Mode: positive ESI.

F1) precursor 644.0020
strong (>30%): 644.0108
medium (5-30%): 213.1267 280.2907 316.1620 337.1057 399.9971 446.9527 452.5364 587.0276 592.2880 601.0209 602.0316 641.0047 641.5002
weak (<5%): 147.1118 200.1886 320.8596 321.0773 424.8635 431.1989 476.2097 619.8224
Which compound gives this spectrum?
By mass alone: 147.1118 C6H15N2O2+. Observed at 177 s.

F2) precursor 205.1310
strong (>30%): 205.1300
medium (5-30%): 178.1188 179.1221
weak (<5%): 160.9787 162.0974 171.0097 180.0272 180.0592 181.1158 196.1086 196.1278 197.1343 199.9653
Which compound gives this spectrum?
Composition C10H18N2NaO+; not identified further. This scan alone may not settle the call. Observed at 182 s.

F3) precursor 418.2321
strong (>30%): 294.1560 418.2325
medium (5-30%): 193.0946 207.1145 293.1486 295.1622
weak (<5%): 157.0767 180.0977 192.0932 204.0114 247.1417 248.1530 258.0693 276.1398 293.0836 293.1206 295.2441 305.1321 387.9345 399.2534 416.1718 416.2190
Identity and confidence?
Tentative composition C23H28N7O+. This scan alone may not settle the call. Observed at 173 s.

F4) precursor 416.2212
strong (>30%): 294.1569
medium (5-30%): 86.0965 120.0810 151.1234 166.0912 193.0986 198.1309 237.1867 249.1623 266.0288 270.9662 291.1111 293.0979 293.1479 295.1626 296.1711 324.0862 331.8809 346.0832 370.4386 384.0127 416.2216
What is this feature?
By mass alone: 151.1234 C9H15N2+, 120.0810 C8H10N+, 86.0965 C5H12N+. Observed at 173 s.

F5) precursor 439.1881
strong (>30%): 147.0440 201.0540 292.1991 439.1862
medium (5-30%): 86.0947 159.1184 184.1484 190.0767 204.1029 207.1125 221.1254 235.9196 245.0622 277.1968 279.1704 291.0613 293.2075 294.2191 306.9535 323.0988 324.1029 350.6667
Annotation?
Tentative composition C24H27N2O6+. This scan alone may not settle the call. Confidence 0.72. Observed at 164 s.
Assigned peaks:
147.0440 = C9H7O2+
201.0540 = C12H9O3+
204.1029 = C12H14NO2+
207.1125 = C11H15N2O2+
277.1968 = C21H25+
291.0613 = C13H11N2O6+
324.1029 = C22H14NO2+
439.1862 = C24H27N2O6+ precursor

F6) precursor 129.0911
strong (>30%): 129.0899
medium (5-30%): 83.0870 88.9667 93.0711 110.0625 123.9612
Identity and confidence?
Ion C7H13O2+, likely [M+H]+ of C7H12O2; structure open. Observed at 195 s.

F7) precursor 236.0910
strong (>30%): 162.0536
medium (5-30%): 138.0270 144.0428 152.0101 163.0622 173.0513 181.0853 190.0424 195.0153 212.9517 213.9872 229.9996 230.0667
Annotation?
Tentative composition C12H14NO4+. Observed at 175 s.

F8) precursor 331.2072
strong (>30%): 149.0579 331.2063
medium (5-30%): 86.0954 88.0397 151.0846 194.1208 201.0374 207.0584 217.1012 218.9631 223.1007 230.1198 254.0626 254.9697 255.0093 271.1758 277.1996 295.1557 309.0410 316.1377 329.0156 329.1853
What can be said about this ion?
By mass alone: 88.0397 C3H6NO2+, 86.0954 C5H12N+. Observed at 191 s.

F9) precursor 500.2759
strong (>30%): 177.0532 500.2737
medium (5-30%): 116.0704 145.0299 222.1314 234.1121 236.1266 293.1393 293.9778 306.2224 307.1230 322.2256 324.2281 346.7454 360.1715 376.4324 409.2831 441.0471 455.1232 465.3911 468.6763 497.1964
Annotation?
Composition C27H38N3O6+; not identified further. This scan alone may not settle the call. Observed at 168 s.

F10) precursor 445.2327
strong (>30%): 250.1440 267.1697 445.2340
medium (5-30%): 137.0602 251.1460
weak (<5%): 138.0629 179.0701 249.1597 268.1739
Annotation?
Tentatively JBIR-94, COc1cc(CCC(=O)NCCCCNC(=O)CCc2ccc(O)c(OC)c2)ccc1O (C24H32N2O6, [M+H]+). Class: Phenols. Confidence 0.66. Observed at 187 s.
Assigned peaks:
137.0602 = C8H9O2+
179.0701 = C10H11O3+
250.1440 = C14H20NO3+
267.1697 = C14H23N2O3+
445.2340 = C24H33N2O6+ precursor
Structure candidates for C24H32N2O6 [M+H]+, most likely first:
JBIR-94, COc1cc(CCC(=O)NCCCCNC(=O)CCc2ccc(O)c(OC)c2)ccc1O (0.66)
something else (0.34)

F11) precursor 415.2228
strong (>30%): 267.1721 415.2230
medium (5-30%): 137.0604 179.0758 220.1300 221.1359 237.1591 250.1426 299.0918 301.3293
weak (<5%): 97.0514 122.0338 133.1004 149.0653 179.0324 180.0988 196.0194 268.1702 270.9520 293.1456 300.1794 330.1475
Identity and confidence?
Ion C23H31N2O5+, likely [M+H]+ of C23H30N2O5; structure open. Class: Phenols. This scan alone may not settle the call. Confidence 0.90. Observed at 183 s.
Assigned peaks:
133.1004 = C10H13+
137.0604 = C8H9O2+
237.1591 = C13H21N2O2+
250.1426 = C14H20NO3+
267.1721 = C14H23N2O3+
268.1702 = C18H22NO+
299.0918 = C17H15O5+
300.1794 = C15H26NO5+
330.1475 = C22H20NO2+
415.2230 = C23H31N2O5+ precursor
Structure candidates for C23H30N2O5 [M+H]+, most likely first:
COc1cc(CCC(=O)NCCCCNC(=O)CCc2ccc(O)cc2)ccc1O (in silico) (0.15)
something else (0.85)

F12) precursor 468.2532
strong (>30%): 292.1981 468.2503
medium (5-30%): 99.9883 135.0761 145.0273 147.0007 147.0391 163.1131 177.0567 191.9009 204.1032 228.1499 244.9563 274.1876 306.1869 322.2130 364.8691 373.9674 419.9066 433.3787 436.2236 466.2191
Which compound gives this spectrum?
Composition C26H34N3O5+; not identified further. This scan alone may not settle the call. Observed at 171 s.

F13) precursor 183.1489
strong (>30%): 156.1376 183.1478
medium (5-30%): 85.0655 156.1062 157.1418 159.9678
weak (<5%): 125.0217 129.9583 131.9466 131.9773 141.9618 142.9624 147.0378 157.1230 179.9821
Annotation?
Ion C10H19N2O+, likely [M+H]+ of C10H18N2O; structure open. This scan alone may not settle the call. Confidence 0.86. Observed at 182 s.
Assigned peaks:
85.0655 = C5H9O+
156.1376 = C9H18NO+
183.1478 = C10H19N2O+ precursor

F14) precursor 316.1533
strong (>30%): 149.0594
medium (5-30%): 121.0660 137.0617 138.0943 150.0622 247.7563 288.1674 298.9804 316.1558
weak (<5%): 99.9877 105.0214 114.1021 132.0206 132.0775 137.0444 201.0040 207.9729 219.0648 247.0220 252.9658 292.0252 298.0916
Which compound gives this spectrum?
Tentative composition C18H22NO4+. Confidence 0.66. Observed at 185 s.
Assigned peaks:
121.0660 = C8H9O+
149.0594 = C9H9O2+
219.0648 = C12H11O4+
316.1558 = C18H22NO4+ precursor

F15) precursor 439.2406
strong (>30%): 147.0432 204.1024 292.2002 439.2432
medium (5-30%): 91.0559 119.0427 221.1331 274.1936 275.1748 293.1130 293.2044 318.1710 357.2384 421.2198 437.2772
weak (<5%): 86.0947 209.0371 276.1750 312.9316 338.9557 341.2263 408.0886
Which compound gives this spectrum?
Tentative composition C25H32N3O4+. What was isolated is the M+1 isotope of that ion. Confidence 0.58. Observed at 167 s.

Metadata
Sample origin: Homo sapiens
Acquired on: impact
Sample metadata: method: C18 reverse phase, ESI positive, Maxis Impact HD; clinical group: healthy; material: feces; time: day 18; extract: ethanol-water (9:1)
Dataset: Malawi Legume Study
